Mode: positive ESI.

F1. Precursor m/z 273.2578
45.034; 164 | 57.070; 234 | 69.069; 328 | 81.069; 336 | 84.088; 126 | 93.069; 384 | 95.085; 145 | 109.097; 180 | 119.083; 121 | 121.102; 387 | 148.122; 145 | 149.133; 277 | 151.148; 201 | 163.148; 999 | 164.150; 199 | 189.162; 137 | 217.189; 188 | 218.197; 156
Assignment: Ion formula probably C20H33+. Eluted at 1370 s.
Chance of each structure for C20H36O2 [M+H-2H2O]+: Sclareol, C=CC(C)(O)CCC1C(C)(O)CCC2C(C)(C)CCCC21C (25%); other (75%)

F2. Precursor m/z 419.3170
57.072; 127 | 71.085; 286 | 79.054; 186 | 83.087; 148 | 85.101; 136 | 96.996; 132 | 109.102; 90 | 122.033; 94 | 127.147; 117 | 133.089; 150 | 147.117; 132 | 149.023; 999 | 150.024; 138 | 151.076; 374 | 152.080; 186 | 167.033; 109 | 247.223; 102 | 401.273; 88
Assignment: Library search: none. Formula: undetermined. By mass alone: 147.117 C11H15+, 127.147 C9H19+, 85.101 C6H13+, 79.054 C6H7+, 71.085 C5H11+. Eluted at 1488 s.

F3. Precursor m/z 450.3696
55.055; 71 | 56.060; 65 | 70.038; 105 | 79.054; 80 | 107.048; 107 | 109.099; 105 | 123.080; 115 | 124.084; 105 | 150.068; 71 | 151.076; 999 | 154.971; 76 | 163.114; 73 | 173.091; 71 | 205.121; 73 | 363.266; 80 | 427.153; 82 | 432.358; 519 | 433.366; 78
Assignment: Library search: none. Tentative formulas, best first: C24H53NO4P+, score 0.58. Top candidate: [M+H]+ of C24H52NO4P. By mass alone: 151.076 C9H11O2+, 123.080 C8H11O+, 79.054 C6H7+. Eluted at 1257 s.

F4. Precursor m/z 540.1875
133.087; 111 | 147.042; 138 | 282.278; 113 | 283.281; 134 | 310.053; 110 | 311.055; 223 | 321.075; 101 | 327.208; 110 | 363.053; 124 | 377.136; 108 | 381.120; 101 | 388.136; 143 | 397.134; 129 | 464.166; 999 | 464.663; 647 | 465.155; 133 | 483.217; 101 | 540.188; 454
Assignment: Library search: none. Formula: undetermined. Mass differences fit C2H5NO2 to 465.155. Eluted at 1487 s.

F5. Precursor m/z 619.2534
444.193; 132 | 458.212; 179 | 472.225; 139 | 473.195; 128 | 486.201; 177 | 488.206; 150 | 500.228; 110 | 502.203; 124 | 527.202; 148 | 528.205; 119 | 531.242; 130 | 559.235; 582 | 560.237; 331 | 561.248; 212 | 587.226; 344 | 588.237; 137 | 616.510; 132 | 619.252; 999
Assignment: Ion formula probably C36H35N4O6+. Another ion of the same compound would help confirm this. Eluted at 1472 s.

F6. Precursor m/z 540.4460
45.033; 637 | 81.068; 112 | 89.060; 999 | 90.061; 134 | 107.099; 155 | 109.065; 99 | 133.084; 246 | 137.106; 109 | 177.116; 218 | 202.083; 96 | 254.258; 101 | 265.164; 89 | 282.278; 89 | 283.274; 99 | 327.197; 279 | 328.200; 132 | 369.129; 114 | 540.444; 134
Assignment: Ion formula probably C28H62NO8+. The call may need more than this one scan. Eluted at 1469 s.
Chance of each structure for C28H58O8 [M+NH4]+: CCCCCCCCCCCCCCOCCOCCOCCOCCOCCOCCOCCO (9%); CCCCCCCCCCCCOCC(C)OCC(C)OCCOCCOCCOCCOCCO (3%); other (88%)

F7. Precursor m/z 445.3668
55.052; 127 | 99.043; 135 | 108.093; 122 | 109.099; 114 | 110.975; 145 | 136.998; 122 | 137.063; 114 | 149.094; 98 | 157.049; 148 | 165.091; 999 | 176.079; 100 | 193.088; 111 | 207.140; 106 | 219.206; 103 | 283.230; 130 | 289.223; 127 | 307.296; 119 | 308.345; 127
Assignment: Ion formula probably C29H49O3+. Eluted at 1343 s.

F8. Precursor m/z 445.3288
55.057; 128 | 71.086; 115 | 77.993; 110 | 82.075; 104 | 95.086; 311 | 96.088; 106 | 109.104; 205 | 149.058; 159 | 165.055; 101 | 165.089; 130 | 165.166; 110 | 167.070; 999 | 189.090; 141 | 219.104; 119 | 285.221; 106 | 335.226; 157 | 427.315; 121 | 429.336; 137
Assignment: Ion formula probably C28H45O4+. Eluted at 1466 s.

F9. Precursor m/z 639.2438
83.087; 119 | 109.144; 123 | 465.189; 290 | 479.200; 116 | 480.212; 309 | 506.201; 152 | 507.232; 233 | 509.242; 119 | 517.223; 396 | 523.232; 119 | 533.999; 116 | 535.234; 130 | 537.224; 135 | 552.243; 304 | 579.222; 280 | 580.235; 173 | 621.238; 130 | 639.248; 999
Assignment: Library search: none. Formula: undetermined. Mass differences fit C2H4O2 to 579.222. Eluted at 1322 s.

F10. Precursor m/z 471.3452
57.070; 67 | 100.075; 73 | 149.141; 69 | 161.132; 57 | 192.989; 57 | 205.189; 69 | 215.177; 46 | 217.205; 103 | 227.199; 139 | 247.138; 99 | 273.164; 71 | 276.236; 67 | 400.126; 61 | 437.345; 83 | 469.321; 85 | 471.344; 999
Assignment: The ion is C30H47O4+. A better scan would help confirm this. Eluted at 1466 s.

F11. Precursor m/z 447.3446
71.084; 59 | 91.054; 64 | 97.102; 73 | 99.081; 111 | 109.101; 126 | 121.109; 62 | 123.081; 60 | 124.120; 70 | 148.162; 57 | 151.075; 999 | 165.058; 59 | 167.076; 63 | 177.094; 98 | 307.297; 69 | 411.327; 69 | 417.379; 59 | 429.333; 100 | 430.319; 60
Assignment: Ion C28H47O4+, likely [M+H]+ of C28H46O4; structure open. Likely class: Prenol lipids. Eluted at 1320 s.
Chance of each structure for C28H46O4 [M+H]+: 13'-Carboxy-gamma-tocopherol, Cc1c(O)cc2c(c1C)OC(C)(CCCC(C)CCCC(C)CCCC(C)C(=O)O)CC2 (19%); COc1cc(C)c2c(c1)CCC(C)(CCCC(C)CCCC(C)CCCC(C)C(=O)O)O2 (4%); other (77%)

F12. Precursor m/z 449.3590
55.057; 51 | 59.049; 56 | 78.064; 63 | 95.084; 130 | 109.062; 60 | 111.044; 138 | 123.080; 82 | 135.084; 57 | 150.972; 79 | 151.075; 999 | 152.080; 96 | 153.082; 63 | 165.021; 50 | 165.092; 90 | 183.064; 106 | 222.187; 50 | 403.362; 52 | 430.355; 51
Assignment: Ion formula probably C28H49O4+. A better scan would help confirm this. Eluted at 1396 s.

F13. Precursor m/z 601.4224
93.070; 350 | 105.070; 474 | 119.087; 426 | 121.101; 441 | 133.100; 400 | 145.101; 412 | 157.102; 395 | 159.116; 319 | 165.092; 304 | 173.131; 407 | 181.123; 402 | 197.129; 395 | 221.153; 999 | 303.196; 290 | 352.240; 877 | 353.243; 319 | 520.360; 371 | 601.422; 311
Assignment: Ion formula probably C40H57O4+. Eluted at 1444 s.

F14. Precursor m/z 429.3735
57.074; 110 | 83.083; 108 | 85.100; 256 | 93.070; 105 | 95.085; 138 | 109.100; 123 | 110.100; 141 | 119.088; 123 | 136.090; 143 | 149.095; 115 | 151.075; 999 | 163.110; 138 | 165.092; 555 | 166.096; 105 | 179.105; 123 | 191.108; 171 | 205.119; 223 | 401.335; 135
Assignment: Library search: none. Formula: undetermined. By mass alone: 95.085 C7H11+, 93.070 C7H9+. Eluted at 1264 s.

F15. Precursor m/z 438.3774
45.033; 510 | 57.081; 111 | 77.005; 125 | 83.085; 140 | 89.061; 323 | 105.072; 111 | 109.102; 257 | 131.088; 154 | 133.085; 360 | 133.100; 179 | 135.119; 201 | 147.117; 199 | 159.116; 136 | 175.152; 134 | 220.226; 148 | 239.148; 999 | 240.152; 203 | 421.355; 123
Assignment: Ion formula probably C23H52NO6+. Eluted at 1397 s.
Chance of each structure for C23H48O6 [M+NH4]+: 2-[2-[2-[2-(2-tridecoxyethoxy)ethoxy]ethoxy]ethoxy]ethanol, CCCCCCCCCCCCCOCCOCCOCCOCCOCCO (14%); CCCCCCCCCC(CCC)OCCOCCOCCOCCOCCO (7%); CC(C)CC(C)CCCC(C)CCOCCOCCOCCOCCOCCO (4%); CC(C)CCCCCCCCCCOCCOCCOCCOCCOCCO (3%); other (72%)

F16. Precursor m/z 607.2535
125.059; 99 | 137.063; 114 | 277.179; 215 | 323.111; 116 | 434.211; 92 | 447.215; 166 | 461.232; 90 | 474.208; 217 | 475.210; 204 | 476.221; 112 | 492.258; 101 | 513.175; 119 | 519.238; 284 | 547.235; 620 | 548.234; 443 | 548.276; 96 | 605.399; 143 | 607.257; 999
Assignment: Ion formula probably C35H35N4O6+. A better scan would help confirm this. Eluted at 1418 s.

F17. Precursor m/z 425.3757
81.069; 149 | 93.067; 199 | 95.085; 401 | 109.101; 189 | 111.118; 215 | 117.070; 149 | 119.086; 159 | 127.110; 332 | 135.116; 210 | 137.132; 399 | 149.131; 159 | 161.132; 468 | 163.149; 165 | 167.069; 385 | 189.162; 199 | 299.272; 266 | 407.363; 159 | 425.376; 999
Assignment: The ion is C30H49O+. Eluted at 1481 s.

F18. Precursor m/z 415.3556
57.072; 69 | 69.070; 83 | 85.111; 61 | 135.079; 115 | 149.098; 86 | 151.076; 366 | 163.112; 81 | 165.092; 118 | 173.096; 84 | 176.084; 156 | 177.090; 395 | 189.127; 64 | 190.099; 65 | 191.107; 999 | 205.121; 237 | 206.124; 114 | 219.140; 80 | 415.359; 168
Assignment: Ion formula probably C28H47O2+. A better scan would help confirm this. Eluted at 1257 s.
Chance of each structure for C28H46O2 [M+H]+: dehydro-gamma-tocopherol, Cc1c(O)cc2c(c1C)OC(C)(CCCC(C)CCCC(C)CCCC(C)C)C=C2 (15%); CC(=CCC1=CC(=O)C(C)=C(C)C1=O)CCCC(C)CCCC(C)CCCC(C)C (4%); CC(C)=CCCC(C)CCCC(C)CCCC1(C)CCc2cc(O)c(C)c(C)c2O1 (4%); other (77%)

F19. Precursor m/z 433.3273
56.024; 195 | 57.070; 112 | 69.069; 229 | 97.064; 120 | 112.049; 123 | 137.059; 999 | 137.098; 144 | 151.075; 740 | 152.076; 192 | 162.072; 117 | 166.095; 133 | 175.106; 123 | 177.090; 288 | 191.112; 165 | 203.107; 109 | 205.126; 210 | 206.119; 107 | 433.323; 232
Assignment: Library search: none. Tentative formulas, best first: C22H45N2O6+, score 0.10. By mass alone: 69.069 C5H9+, 57.070 C4H9+. Eluted at 1250 s.

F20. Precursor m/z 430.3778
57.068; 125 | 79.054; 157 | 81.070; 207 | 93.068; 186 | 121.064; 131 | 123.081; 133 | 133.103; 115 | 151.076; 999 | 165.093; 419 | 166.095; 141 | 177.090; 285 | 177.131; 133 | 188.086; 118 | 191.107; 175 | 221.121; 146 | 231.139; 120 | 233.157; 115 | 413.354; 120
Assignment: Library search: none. Formula: undetermined. By mass alone: 151.076 C9H11O2+, 123.081 C8H11O+, 121.064 C8H9O+, 81.070 C6H9+, 79.054 C6H7+. Eluted at 1261 s.

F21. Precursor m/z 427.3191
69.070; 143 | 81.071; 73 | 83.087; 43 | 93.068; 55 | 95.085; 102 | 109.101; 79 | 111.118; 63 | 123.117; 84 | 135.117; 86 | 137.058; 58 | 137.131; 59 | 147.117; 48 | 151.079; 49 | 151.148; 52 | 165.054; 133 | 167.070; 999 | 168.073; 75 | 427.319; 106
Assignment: [M+H]+ of C28H42O3; a weak lead is CC(C)=CCCC(C)=CCCC(C)=CCCC1(C)CCc2c(C)c(C)c(O)c(O)c2O1 or something close to it. Eluted at 1488 s.

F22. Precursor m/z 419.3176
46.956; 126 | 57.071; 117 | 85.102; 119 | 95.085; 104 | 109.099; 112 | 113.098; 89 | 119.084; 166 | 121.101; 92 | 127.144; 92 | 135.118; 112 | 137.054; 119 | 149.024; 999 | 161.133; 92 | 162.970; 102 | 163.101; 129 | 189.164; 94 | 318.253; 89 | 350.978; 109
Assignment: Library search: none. Formula: undetermined. By mass alone: 121.101 C9H13+, 85.102 C6H13+. Eluted at 1346 s.

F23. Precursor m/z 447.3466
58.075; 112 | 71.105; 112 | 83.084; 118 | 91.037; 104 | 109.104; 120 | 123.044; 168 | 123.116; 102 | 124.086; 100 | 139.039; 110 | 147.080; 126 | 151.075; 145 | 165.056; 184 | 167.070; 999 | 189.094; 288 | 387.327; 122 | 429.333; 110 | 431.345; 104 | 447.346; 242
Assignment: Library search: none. Tentative formulas, best first: C28H47O4+, score 0.65. Mass differences fit C2H4O2 to 387.327. By mass alone: 167.070 C9H11O3+, 139.039 C7H7O3+, 123.116 C9H15+, 123.044 C7H7O2+. Eluted at 1408 s.

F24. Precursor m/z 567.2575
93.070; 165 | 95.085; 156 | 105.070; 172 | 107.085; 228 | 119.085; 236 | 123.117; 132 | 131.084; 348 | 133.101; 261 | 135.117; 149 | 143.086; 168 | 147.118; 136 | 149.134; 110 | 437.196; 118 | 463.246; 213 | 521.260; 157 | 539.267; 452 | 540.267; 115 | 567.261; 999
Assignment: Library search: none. Formula: undetermined. By mass alone: 143.086 C11H11+, 133.101 C10H13+, 123.117 C9H15+, 119.085 C9H11+, 107.085 C8H11+, 105.070 C8H9+, 95.085 C7H11+, 93.070 C7H9+. Eluted at 1483 s.

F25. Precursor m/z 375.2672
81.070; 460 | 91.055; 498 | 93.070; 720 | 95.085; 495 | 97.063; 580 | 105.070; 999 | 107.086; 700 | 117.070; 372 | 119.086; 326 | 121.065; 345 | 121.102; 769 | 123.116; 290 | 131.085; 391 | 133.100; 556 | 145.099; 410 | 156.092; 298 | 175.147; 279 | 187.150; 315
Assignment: Ion formula probably C27H35O+. Eluted at 1361 s.
Chance of each structure: 3-hydroxy-10'-apo-alpha-carotenal, CC(C=CC=O)=CC=CC=C(C)C=CC=C(C)C=CC1C(C)=CC(O)CC1(C)C as [M+H-H2O]+ (13%); CC(C=CC=O)=CC=CC=C(C)C=CC=C(C)C=CC1C(C)=CC=CC1(C)C as [M+H]+ (in silico) (9%); other (78%)

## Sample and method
Source: Nepenthes x ventrata
Acquired on: Bruker Daltonics maXis series
Extract: polar (methanol buffer)
Method: concentrated injection, positive mode
Time: 72 h
Material: leaf blade
Treatment: fed Drosophila melanogaster
Study: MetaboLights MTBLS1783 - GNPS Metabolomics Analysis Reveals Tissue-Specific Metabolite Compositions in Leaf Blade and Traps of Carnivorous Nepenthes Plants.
